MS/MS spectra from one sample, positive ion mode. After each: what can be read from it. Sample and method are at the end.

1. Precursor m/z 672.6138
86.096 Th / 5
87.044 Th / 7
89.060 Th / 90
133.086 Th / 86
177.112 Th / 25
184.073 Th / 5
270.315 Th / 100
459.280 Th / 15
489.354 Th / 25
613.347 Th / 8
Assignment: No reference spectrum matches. No formula scored well. Fragments with one fitting formula: 133.086 C6H13O3+, 89.060 C4H9O2+, 87.044 C4H7O2+. Possible markers: 133.086 (polyethylene glycol unit), 89.060 (polyethylene glycol unit). Observed at 16.6 min.

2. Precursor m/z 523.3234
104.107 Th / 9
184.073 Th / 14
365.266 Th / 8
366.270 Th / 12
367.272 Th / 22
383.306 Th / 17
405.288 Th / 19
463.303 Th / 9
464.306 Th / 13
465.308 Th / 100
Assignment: Ion formula C27H48NaO8+; adduct and structure open. This scan alone may not settle the call. Some main peaks are unassigned, so the spectrum may be mixed. Observed at 16.8 min.

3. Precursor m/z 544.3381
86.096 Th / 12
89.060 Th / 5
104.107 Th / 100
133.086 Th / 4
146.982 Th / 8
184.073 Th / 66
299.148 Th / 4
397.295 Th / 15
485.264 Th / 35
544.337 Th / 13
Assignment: Likely the lipid LPC 20:4 (C28H50NO7P, [M+H]+). (p = 0.78). Observed at 16.6 min.
Assigned peaks: 86.096 = C5H12N+; 104.107 = C5H14NO+; 184.073 = C5H15NO4P+; 485.264 = C25H42O7P+; 544.337 = precursor

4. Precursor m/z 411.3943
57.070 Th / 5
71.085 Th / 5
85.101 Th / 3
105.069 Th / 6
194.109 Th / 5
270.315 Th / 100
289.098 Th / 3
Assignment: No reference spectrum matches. Formula candidates: C25H51N2O2+ (84% of fragment height). Top candidate: [M+H]+ of C25H50N2O2. Assuming C25H51N2O2+: main product ions: 270.315 C18H40N+, 105.069 C8H9+, 71.085 C5H11+, 57.070 C4H9+. Observed at 16.6 min.

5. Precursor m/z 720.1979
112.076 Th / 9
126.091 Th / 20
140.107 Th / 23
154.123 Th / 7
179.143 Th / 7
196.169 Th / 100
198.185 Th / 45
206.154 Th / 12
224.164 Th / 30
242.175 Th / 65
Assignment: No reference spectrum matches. Formula candidates: C29H38NO20+ (100% of fragment height). Assuming C29H38NO20+: fragments: 242.175 C13H24NO3+, 224.164 C13H22NO2+, 206.154 C13H20NO+, 198.185 C12H24NO+, 196.169 C12H22NO+, 179.143 C12H19O+, 154.123 C9H16NO+. Observed at 16.7 min.

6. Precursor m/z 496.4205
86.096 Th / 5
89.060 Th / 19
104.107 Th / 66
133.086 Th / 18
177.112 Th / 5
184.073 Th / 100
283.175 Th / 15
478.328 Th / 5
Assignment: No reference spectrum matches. No formula scored well. Fragments with one fitting formula: 133.086 C6H13O3+, 104.107 C5H14NO+, 89.060 C4H9O2+, 86.096 C5H12N+. Possible markers: 133.086 (polyethylene glycol unit), 104.107 (choline), 89.060 (polyethylene glycol unit). Observed at 16.8 min.

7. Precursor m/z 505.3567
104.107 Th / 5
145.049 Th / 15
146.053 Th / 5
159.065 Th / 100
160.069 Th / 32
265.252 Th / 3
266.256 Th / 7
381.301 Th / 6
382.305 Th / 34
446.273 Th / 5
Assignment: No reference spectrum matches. No formula scored well. Fragments with one fitting formula: 159.065 C7H11O4+, 145.049 C6H9O4+. Observed at 16.6 min.

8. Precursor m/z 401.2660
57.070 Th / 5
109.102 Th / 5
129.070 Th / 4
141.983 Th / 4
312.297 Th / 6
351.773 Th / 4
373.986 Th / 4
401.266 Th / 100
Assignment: Ion formula C23H38NaO4+; adduct and structure open. Another ion of the same compound would help confirm this. Observed at 16.6 min.

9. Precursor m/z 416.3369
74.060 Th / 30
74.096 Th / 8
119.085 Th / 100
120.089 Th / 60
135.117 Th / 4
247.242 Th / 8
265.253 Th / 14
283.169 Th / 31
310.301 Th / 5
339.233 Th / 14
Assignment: Ion formula probably C23H46NO5+. The call may need more than this one scan. (p = 0.58). Observed at 16.8 min.
Assigned peaks: 119.085 = C9H11+; 135.117 = C10H15+; 265.253 = C18H33O+

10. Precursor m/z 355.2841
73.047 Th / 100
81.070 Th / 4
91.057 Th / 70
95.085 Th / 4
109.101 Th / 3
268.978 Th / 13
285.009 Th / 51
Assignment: Reads as siloxane background ion. (p = 0.95). Observed at 16.6 min.

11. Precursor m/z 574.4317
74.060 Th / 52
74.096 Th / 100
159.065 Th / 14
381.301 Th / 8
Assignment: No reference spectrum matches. No formula scored well. Fragments with one fitting formula: 159.065 C7H11O4+, 74.096 C4H12N+, 74.060 C3H8NO+. Observed at 16.8 min.

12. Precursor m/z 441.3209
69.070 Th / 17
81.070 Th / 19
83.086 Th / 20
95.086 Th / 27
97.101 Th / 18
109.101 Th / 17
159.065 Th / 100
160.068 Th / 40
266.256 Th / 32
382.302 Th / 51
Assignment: Likely formula C25H44O6 ([M+H]+, ion C25H45O6+). Likely class: Glycerolipids. (p = 0.97). Observed at 16.8 min.
Assigned peaks: 69.070 = C5H9+; 81.070 = C6H9+; 83.086 = C6H11+; 95.086 = C7H11+; 97.101 = C7H13+; 109.101 = C8H13+; 159.065 = C7H11O4+

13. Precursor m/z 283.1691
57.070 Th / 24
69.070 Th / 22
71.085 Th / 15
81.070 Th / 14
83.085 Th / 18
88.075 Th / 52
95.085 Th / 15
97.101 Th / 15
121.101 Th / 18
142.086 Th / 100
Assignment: The ion at 142.086 would be the monomer if this is a proton-bound dimer. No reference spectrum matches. No formula scored well. Fragments with one fitting formula: 121.101 C9H13+, 97.101 C7H13+, 95.085 C7H11+, 88.075 C4H10NO+, 83.085 C6H11+, 81.070 C6H9+, 71.085 C5H11+, 69.070 C5H9+, 57.070 C4H9+. Observed at 16.8 min.

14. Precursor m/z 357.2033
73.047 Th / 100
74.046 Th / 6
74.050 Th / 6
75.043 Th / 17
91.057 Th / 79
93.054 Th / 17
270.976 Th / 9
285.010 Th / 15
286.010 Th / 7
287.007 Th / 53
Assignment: Ion formula probably C20H30NaO4+. Another ion of the same compound would help confirm this. Some main peaks are unassigned, so the spectrum may be mixed. Observed at 16.7 min.

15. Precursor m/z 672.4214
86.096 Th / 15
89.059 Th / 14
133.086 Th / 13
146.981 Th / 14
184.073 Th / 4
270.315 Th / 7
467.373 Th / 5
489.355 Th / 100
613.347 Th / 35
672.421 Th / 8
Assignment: Ion formula probably C33H64NNaO9P+. (p = 0.65). Observed at 16.6 min.
Assigned peaks: 86.096 = C5H12N+; 146.981 = C2H5NaO4P+; 270.315 = C18H40N+; 467.373 = C28H51O5+; 613.347 = C30H55NaO9P+; 672.421 = precursor

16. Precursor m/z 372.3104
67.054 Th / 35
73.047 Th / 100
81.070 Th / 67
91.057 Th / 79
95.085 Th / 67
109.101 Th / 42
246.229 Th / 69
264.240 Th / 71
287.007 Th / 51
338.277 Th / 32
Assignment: Ion formula C21H42NO4+; adduct and structure open. Another ion of the same compound would help confirm this. Some main peaks are unassigned, so the spectrum may be mixed. Observed at 16.8 min.

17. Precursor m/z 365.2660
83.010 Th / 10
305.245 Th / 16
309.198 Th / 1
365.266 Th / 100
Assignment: Tentatively 9-acetyloxyoctadecanoic acid, CCCCCCCCCC(CCCCCCCC(=O)O)OC(C)=O or a related isomer (C20H38O4, [M+Na]+). Likely class: Fatty Acyls. (p = 0.51). Observed at 16.7 min.
Assigned peaks: 83.010 = C2H4NaO2+; 305.245 = C18H34NaO2+; 365.266 = precursor
Candidates for C20H38O4 [M+Na]+, with the chance of each: 9-acetyloxyoctadecanoic acid, CCCCCCCCCC(CCCCCCCC(=O)O)OC(C)=O 0.11; 10-acetyloxyoctadecanoic acid, CCCCCCCCC(CCCCCCCCC(=O)O)OC(C)=O 0.10; 8-acetyloxyoctadecanoic acid, CCCCCCCCCCC(CCCCCCC(=O)O)OC(C)=O 0.08; 12-acetyloxyoctadecanoic acid, CCCCCCC(CCCCCCCCCCC(=O)O)OC(C)=O 0.03; 7-acetyloxyoctadecanoic acid, CCCCCCCCCCCC(CCCCCC(=O)O)OC(C)=O 0.03; none of these 0.65

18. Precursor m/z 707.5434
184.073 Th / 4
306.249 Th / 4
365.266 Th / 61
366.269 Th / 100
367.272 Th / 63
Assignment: Ion formula probably C40H76NaO8+. Observed at 16.7 min.

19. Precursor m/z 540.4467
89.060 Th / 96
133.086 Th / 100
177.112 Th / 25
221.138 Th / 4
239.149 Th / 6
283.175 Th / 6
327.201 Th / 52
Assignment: Tentatively CCCCCCCCCCCCCCOCCOCCOCCOCCOCCOCCOCCO or a related isomer (C28H58O8, [M+NH4]+). Likely class: Organooxygen compounds. (p = 0.60). Observed at 16.7 min.
Assigned peaks: 239.149 = C10H23O6+; 283.175 = C12H27O7+; 327.201 = C14H31O8+
Candidates for C28H58O8 [M+NH4]+, with the chance of each: CCCCCCCCCCCCCCOCCOCCOCCOCCOCCOCCOCCO 0.60; none of these 0.40

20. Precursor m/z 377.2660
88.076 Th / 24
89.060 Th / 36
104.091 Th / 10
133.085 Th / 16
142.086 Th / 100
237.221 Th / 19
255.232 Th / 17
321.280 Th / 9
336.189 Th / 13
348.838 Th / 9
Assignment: Ion formula probably C21H38NaO4+. Another ion of the same compound would help confirm this. Some main peaks are unassigned, so the spectrum may be mixed. Observed at 16.6 min.

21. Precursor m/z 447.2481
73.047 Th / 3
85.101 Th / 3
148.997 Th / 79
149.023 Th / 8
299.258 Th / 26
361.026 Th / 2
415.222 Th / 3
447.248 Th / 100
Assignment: Ion formula probably C20H41NaO7P+. Likely class: Glycerophospholipids. (p = 0.69). Observed at 16.8 min.
Assigned peaks: 85.101 = C6H13+; 148.997 = C2H7NaO4P+; 149.023 = C8H5O3+; 299.258 = C18H35O3+; 447.248 = precursor
Candidates for C20H41O7P [M+Na]+, with the chance of each: CCC(C)CCCCCCCCCCC(=O)OCC(O)COP(=O)(OC)OC 0.10; COP(=O)(OC)OCC(O)COC(=O)CCCCCCCCCCCC(C)C 0.05; none of these 0.85

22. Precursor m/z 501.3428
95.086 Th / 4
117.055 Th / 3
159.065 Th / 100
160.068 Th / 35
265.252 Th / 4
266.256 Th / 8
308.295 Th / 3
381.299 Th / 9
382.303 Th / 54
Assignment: Likely formula C27H48O8 ([M+H]+, ion C27H49O8+). (p = 0.96). Observed at 16.8 min.
Assigned peaks: 159.065 = C7H11O4+; 381.299 = C23H41O4+
Candidates for C27H48O8 [M+H]+, with the chance of each: 2,3-diacetyloxypropyl 12-acetyloxyoctadecanoate, CCCCCCC(CCCCCCCCCCC(=O)OCC(COC(C)=O)OC(C)=O)OC(C)=O 0.30; CCCCCCCC(CCCCCCCCCC(=O)OCC(COC(C)=O)OC(C)=O)OC(C)=O 0.08; 1,3-diacetyloxypropan-2-yl 12-acetyloxyoctadecanoate, CCCCCCC(CCCCCCCCCCC(=O)OC(COC(C)=O)COC(C)=O)OC(C)=O 0.05; none of these 0.57

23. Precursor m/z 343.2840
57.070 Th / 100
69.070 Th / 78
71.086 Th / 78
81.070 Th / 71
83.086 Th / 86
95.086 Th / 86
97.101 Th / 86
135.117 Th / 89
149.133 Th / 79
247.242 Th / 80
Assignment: Tentatively 9-acetyloxyoctadecanoic acid, CCCCCCCCCC(CCCCCCCC(=O)O)OC(C)=O or a related isomer (C20H38O4, [M+H]+). Likely class: Fatty Acyls. (p = 0.52). Observed at 16.7 min.
Assigned peaks: 57.070 = C4H9+; 69.070 = C5H9+; 71.086 = C5H11+; 81.070 = C6H9+; 83.086 = C6H11+; 95.086 = C7H11+; 97.101 = C7H13+; 135.117 = C10H15+; 149.133 = C11H17+; 247.242 = C18H31+
Candidates for C20H38O4 [M+H]+, with the chance of each: 9-acetyloxyoctadecanoic acid, CCCCCCCCCC(CCCCCCCC(=O)O)OC(C)=O 0.09; 12-acetyloxyoctadecanoic acid, CCCCCCC(CCCCCCCCCCC(=O)O)OC(C)=O 0.07; 8-acetyloxyoctadecanoic acid, CCCCCCCCCCC(CCCCCCC(=O)O)OC(C)=O 0.05; 10-acetyloxyoctadecanoic acid, CCCCCCCCC(CCCCCCCCC(=O)O)OC(C)=O 0.03; none of these 0.76

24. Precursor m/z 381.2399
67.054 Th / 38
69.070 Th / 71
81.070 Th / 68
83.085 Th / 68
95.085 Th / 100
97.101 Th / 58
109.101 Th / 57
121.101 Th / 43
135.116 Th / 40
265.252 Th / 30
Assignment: Likely formula C20H38O4 ([M+K]+, ion C20H38KO4+). Another ion of the same compound would help confirm this. (p = 0.83). Observed at 16.7 min.
Assigned peaks: 67.054 = C5H7+; 69.070 = C5H9+; 81.070 = C6H9+; 83.085 = C6H11+; 95.085 = C7H11+; 97.101 = C7H13+; 109.101 = C8H13+; 121.101 = C9H13+; 135.116 = C10H15+; 265.252 = C18H33O+

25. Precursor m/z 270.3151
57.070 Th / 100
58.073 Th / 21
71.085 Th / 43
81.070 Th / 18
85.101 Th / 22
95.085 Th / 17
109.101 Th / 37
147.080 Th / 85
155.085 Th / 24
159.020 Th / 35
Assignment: Ion formula C18H40N+; adduct and structure open. This scan alone may not settle the call. Some main peaks are unassigned, so the spectrum may be mixed. Observed at 16.7 min.

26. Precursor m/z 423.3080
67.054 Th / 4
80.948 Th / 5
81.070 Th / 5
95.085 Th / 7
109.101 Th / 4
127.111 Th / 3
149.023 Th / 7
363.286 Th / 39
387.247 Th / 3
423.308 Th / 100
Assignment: Likely formula C23H44O5 ([M+Na]+, ion C23H44NaO5+). (p = 0.87). Observed at 16.7 min.
Assigned peaks: 67.054 = C5H7+; 81.070 = C6H9+; 95.085 = C7H11+; 109.101 = C8H13+; 127.111 = C8H15O+; 363.286 = C21H40NaO3+; 423.308 = precursor

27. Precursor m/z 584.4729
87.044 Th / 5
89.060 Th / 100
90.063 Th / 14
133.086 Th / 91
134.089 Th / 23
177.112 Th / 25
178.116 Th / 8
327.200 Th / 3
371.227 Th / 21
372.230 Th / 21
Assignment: Tentatively CCCCCCCCCCCCCCOCCOCCOCCOCCOCCOCCOCCOCCO or a related isomer (C30H62O9, [M+NH4]+). Likely class: Organooxygen compounds. (p = 0.58). Observed at 16.6 min.
Assigned peaks: 87.044 = C4H7O2+; 89.060 = C4H9O2+; 133.086 = C6H13O3+; 177.112 = C8H17O4+; 371.227 = C16H35O9+
Candidates for C30H62O9 [M+NH4]+, with the chance of each: CCCCCCCCCCCCCCOCCOCCOCCOCCOCCOCCOCCOCCO 0.58; none of these 0.42

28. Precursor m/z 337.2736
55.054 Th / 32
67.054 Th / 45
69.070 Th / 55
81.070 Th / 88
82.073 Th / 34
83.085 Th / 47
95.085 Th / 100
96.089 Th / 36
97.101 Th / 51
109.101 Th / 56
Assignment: Likely the lipid MG 18:2 (C21H38O4, [M+H-H2O]+). (p = 0.87). Observed at 16.8 min.
Assigned peaks: 55.054 = C4H7+; 67.054 = C5H7+; 69.070 = C5H9+; 81.070 = C6H9+; 83.085 = C6H11+; 95.085 = C7H11+; 97.101 = C7H13+; 109.101 = C8H13+

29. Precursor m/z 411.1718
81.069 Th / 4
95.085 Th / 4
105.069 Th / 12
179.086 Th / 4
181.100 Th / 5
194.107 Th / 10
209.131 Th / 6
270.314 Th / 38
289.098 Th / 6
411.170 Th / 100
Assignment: Ion formula C24H28O4P+; adduct and structure open. Observed at 16.6 min.

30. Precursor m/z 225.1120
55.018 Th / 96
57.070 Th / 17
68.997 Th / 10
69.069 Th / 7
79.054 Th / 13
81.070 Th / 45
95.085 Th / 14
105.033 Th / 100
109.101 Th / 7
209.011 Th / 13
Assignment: Likely formula C12H16O4 ([M+H]+, ion C12H17O4+). (p = 0.90). Observed at 16.8 min.
Assigned peaks: 55.018 = C3H3O+; 57.070 = C4H9+; 68.997 = C3HO2+; 69.069 = C5H9+; 79.054 = C6H7+; 81.070 = C6H9+; 95.085 = C7H11+; 105.033 = C7H5O+; 109.101 = C8H13+
Candidates for C12H16O4 [M+H]+, with the chance of each: (2-prop-2-enoyloxycyclohexyl) prop-2-enoate, C=CC(=O)OC1CCCCC1OC(=O)C=C 0.08; (4-prop-2-enoyloxycyclohexyl) prop-2-enoate, C=CC(=O)OC1CCC(OC(=O)C=C)CC1 0.08; (3-prop-2-enoyloxycyclohexyl) prop-2-enoate, C=CC(=O)OC1CCCC(OC(=O)C=C)C1 0.03; none of these 0.81

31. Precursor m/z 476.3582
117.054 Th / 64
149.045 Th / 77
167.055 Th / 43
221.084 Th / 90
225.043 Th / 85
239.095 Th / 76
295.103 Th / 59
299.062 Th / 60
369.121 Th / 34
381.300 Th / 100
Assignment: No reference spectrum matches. No formula scored well. Fragments with one fitting formula: 117.054 C5H9O3+. Observed at 16.7 min.

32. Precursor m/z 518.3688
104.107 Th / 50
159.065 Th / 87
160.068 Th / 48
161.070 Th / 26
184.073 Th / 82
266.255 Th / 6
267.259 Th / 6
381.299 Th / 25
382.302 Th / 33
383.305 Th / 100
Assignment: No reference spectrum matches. No formula scored well. Fragments with one fitting formula: 159.065 C7H11O4+, 104.107 C5H14NO+. Possible markers: 104.107 (choline). Observed at 16.8 min.

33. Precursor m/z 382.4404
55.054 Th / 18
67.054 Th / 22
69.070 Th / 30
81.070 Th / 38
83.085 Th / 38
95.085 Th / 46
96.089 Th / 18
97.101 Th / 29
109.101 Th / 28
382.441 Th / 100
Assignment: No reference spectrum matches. Formula candidates: C26H56N+ (71% of fragment height). Assuming C26H56N+: main product ions: 97.101 C7H13+, 83.085 C6H11+, 69.070 C5H9+, 55.054 C4H7+. Observed at 16.6 min.

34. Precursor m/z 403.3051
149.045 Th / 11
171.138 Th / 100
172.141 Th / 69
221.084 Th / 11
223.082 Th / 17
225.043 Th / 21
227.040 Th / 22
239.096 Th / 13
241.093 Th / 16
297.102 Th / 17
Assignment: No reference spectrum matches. No formula scored well. Fragments with one fitting formula: 171.138 C10H19O2+, 149.045 C6H5N4O+. Observed at 16.6 min.

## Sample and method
Species: Homo sapiens
Mass spectrometer: Orbitrap Eclipse
Preparation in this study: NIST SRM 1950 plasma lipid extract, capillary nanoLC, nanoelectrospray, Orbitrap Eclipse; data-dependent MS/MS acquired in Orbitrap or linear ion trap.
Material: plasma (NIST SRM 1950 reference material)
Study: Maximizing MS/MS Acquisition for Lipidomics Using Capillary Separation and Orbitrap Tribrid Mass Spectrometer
Tags: lipidomics, nanoLC, tribrid instrument
